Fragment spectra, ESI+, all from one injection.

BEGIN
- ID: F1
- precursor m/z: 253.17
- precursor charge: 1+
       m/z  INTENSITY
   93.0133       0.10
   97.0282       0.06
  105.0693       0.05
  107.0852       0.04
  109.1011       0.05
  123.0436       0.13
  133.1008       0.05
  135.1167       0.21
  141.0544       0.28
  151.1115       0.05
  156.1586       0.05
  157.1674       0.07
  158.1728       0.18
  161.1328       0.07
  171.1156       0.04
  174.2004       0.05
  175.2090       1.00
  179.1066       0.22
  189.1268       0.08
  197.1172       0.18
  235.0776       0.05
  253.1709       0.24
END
No confident match or formula. Eluted at 11.9 min.

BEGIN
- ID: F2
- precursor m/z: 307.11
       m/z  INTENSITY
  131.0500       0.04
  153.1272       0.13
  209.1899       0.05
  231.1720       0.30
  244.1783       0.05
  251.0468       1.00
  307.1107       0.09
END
Not annotated. Eluted at 13.5 min.

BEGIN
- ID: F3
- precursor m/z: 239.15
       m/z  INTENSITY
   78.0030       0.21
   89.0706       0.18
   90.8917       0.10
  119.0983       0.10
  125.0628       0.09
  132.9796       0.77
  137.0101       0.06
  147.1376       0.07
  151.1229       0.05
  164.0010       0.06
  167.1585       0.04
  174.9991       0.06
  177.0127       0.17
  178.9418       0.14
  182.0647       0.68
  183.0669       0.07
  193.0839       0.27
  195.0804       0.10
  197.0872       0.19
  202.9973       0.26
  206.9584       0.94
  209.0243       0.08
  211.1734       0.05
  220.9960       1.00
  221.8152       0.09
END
Unknown. Eluted at 18.6 min.

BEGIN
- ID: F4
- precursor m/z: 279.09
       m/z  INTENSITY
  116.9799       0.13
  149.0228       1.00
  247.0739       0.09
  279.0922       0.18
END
No annotation. Eluted at 21.8 min.

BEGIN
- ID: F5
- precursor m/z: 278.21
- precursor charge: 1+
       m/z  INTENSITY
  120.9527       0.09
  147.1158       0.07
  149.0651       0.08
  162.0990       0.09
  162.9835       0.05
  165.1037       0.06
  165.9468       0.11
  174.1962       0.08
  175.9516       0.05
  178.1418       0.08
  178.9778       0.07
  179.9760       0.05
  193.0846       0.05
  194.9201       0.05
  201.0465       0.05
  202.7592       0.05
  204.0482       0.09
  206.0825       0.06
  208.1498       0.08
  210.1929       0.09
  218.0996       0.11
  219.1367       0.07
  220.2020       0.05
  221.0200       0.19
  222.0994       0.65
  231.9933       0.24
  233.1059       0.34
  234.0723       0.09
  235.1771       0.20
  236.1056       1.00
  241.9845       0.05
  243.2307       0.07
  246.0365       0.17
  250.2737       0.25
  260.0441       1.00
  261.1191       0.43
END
No annotation. Eluted at 12.1 min.

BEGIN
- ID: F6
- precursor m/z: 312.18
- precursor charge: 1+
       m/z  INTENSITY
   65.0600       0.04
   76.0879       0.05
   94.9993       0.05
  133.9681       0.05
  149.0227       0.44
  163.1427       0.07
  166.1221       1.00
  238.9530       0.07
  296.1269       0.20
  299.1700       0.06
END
No confident match or formula. Eluted at 11.0 min.

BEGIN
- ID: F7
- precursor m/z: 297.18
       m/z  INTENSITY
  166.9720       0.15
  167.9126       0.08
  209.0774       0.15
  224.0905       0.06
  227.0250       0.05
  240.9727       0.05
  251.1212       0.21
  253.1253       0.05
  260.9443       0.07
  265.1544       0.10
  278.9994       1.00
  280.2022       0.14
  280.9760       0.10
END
Reads as siloxane background ion. A better scan would help confirm this. Eluted at 13.9 min.

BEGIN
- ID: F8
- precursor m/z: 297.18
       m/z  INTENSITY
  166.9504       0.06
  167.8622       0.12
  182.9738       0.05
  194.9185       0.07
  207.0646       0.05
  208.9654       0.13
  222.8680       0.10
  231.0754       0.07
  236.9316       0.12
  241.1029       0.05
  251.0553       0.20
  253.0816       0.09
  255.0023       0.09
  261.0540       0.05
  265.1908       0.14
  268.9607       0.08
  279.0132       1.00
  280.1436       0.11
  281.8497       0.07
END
Reads as siloxane background ion. A better scan would help confirm this. Eluted at 14.2 min.

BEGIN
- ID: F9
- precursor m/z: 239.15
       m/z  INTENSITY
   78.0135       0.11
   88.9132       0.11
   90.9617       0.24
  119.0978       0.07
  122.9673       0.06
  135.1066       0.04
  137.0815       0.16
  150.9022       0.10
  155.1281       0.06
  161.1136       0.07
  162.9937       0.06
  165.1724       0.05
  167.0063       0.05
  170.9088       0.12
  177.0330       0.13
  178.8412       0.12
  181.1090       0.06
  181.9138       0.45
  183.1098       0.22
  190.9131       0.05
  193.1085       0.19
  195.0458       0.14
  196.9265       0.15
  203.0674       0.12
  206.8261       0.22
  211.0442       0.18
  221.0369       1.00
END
Unassigned. Eluted at 14.4 min.

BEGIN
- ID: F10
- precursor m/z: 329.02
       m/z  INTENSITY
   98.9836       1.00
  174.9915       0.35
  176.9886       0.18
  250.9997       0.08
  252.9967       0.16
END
No confident match or formula. Eluted at 11.1 min.

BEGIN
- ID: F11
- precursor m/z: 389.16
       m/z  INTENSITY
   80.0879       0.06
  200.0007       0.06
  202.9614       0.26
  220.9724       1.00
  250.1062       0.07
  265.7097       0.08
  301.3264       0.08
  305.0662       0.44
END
No confident match or formula. Eluted at 14.2 min.

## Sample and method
Instrument: LTQ Orbitrap XL
Preparation in this study: LC-HRMS/MS on LTQ Orbitrap XL, positive electrospray ionization mode.
Study design: Non-target screening of polar organic contaminants in Swiss wastewater effluent using high resolution MS/MS.
Method: positive mode, LTQ Orbitrap XL
Material: wastewater effluent
Study: Characterising Swiss Wastewater with HR-MS/MS 2014
Repository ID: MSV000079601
